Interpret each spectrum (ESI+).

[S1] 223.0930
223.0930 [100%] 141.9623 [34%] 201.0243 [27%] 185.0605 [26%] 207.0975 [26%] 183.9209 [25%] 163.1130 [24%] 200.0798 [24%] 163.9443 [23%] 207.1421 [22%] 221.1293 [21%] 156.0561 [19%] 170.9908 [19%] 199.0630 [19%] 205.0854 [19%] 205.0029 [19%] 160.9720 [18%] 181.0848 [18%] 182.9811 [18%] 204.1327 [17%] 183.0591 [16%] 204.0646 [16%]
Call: Tentative composition C10H16NaO4+. A better scan would help confirm this. Much of the strong signal is not assigned to this ion. Observed at 47 s.

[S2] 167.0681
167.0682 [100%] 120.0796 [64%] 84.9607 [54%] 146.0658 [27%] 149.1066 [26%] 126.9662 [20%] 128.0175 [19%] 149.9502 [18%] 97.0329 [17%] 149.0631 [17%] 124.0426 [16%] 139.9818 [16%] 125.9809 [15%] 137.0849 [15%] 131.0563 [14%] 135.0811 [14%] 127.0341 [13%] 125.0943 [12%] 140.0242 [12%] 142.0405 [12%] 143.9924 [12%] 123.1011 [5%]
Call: Unassigned. Observed at 47 s.

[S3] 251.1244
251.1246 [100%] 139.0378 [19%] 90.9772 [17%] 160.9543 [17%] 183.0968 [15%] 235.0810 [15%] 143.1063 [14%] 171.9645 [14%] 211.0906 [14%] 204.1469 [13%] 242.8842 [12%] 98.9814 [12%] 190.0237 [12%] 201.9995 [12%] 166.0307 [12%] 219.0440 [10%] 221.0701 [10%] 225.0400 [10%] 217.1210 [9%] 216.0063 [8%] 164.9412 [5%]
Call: Tentative composition C12H20NaO4+. A better scan would help confirm this. Observed at 47 s.

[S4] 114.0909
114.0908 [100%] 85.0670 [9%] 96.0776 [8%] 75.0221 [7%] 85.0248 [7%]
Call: Tentative composition C6H12NO+. Observed at 48 s.

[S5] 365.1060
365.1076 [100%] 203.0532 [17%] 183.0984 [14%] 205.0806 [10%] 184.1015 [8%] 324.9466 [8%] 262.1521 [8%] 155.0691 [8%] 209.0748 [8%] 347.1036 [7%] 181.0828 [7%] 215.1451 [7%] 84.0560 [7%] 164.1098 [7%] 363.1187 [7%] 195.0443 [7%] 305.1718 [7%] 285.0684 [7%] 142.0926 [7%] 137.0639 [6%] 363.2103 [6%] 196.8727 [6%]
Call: Tentative composition C12H22NaO11+. Another ion of the same compound would help confirm this. Observed at 49 s.

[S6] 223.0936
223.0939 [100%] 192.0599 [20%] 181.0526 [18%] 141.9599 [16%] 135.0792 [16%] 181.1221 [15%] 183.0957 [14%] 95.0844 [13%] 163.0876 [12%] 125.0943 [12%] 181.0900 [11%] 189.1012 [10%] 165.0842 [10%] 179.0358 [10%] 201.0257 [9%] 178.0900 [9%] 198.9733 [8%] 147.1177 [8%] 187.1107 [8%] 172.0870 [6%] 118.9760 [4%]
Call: Tentative composition C10H16NaO4+. A better scan would help confirm this. Observed at 49 s.

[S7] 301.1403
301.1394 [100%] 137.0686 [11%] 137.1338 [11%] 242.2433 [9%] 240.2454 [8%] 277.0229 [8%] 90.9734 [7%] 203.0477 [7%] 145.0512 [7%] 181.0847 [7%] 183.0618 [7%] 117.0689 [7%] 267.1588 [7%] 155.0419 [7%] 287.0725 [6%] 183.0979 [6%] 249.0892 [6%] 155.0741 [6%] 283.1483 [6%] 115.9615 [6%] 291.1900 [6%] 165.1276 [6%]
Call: Tentative composition C16H22NaO4+. A better scan would help confirm this. Observed at 50 s.

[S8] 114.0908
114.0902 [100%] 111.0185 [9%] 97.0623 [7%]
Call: Tentative composition C6H12NO+. A better scan would help confirm this. Observed at 50 s.

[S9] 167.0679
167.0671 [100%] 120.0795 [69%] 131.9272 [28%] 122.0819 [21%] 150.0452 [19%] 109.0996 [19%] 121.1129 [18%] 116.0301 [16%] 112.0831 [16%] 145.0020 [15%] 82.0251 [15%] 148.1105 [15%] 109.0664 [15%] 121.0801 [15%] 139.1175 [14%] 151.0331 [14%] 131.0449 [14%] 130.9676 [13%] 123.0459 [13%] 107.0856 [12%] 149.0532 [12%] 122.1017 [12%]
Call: Unknown. Observed at 50 s.

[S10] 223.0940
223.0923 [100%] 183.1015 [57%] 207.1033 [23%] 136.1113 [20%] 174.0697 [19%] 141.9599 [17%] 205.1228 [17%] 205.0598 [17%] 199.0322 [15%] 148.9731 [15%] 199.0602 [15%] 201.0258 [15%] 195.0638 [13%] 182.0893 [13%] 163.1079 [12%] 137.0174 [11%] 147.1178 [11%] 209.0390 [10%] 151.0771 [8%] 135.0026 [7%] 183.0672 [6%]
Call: Unassigned. Observed at 50 s.

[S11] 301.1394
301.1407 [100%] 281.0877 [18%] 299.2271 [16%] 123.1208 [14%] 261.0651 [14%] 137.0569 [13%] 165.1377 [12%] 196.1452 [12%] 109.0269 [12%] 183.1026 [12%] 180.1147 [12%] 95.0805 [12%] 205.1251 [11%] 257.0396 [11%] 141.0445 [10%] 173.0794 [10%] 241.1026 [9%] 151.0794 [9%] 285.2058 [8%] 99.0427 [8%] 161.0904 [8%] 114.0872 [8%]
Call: Tentative composition C16H22NaO4+. A better scan would help confirm this. Observed at 51 s.

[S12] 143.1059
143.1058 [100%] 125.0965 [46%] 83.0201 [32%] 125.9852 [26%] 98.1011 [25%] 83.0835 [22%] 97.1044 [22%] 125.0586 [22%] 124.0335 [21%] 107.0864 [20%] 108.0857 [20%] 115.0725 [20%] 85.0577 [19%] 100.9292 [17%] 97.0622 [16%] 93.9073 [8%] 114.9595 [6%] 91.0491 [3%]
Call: Tentative composition C8H15O2+. A better scan would help confirm this. Observed at 52 s.

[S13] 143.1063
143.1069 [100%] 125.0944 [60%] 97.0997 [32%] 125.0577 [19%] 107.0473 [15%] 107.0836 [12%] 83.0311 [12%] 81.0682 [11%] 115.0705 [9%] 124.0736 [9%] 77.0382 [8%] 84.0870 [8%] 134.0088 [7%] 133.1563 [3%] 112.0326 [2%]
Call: The ion is C8H15O2+. A better scan would help confirm this. Observed at 55 s.

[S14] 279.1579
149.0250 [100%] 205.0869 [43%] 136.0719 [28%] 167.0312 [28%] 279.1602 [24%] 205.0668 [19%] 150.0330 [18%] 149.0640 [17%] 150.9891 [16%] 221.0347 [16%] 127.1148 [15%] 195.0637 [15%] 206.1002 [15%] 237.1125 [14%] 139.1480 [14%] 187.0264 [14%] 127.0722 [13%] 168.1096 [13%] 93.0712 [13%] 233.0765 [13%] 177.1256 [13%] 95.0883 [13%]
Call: The ion is C16H23O4+. A better scan would help confirm this. Much of the strong signal is not assigned to this ion. Observed at 55 s.

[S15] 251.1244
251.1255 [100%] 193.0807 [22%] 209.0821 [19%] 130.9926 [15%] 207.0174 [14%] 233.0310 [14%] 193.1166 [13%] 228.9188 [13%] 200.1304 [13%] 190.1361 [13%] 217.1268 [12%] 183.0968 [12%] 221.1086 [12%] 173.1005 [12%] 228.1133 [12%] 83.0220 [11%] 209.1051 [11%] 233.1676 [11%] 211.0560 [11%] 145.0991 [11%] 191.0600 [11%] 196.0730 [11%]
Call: Tentative composition C12H20NaO4+. A better scan would help confirm this. Much of the strong signal is not assigned to this ion. Observed at 56 s.

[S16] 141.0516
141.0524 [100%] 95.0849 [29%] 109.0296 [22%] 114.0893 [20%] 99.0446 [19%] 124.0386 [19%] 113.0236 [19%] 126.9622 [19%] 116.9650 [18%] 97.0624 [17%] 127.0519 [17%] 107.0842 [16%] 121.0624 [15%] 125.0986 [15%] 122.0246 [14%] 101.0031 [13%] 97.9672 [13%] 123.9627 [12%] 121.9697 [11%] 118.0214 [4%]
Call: Mass differences fit CO2 to 97.0624. Observed at 56 s.

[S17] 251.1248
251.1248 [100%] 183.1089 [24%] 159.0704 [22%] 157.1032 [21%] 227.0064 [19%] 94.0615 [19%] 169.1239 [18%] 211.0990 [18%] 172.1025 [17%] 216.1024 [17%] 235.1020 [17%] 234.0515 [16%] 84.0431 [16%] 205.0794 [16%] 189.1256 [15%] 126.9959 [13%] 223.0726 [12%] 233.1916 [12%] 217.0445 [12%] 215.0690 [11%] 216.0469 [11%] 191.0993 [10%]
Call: Tentative composition C12H20NaO4+. A better scan would help confirm this. Much of the strong signal is not assigned to this ion. Observed at 57 s.

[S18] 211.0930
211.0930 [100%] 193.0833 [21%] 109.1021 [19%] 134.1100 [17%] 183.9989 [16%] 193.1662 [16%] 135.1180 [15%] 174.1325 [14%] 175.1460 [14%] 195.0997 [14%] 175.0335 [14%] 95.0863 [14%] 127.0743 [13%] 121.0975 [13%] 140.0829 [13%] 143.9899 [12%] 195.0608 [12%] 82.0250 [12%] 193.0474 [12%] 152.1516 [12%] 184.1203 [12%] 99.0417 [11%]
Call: Tentative composition C9H16NaO4+. A better scan would help confirm this. Observed at 58 s.

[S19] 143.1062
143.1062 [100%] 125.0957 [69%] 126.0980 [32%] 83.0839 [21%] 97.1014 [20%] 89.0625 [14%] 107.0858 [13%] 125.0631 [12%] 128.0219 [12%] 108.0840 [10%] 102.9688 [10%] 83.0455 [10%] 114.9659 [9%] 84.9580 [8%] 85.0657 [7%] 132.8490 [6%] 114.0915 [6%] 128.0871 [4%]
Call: Likely formula C8H14O2 ([M+H]+, ion C8H15O2+). Observed at 59 s.

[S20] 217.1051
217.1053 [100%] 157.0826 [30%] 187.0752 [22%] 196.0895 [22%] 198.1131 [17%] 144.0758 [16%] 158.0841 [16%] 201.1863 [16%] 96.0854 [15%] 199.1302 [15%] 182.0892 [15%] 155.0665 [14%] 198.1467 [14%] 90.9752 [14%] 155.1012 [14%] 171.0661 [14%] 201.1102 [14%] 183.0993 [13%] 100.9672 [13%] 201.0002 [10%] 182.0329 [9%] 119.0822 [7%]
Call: Mass differences fit C2H4O2 to 157.0826. By mass alone: 144.0758 C5H10N3O2+. Observed at 60 s.

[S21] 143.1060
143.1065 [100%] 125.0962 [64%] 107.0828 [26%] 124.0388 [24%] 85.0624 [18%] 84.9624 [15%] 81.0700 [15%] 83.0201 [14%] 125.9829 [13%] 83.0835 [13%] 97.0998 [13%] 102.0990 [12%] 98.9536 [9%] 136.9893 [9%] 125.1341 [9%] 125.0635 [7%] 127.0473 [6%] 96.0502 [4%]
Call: Tentative composition C8H15O2+. Observed at 61 s.

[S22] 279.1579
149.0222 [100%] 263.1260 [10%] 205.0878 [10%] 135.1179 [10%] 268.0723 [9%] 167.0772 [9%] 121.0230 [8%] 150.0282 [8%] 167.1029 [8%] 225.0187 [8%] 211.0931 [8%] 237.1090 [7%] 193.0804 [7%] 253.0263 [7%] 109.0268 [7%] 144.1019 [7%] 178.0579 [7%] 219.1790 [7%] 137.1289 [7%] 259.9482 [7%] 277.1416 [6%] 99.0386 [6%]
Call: The ion is C16H23O4+. A better scan would help confirm this. Observed at 61 s.

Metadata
Listed for the study as a whole: Homo sapiens, environmental samples
MS platform: maXis
Preparation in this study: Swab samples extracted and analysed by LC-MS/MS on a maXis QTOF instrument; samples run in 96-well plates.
Material: house floor surface
Title: Amazon skin and environmental samples
Keywords: Amazon, skin, environment
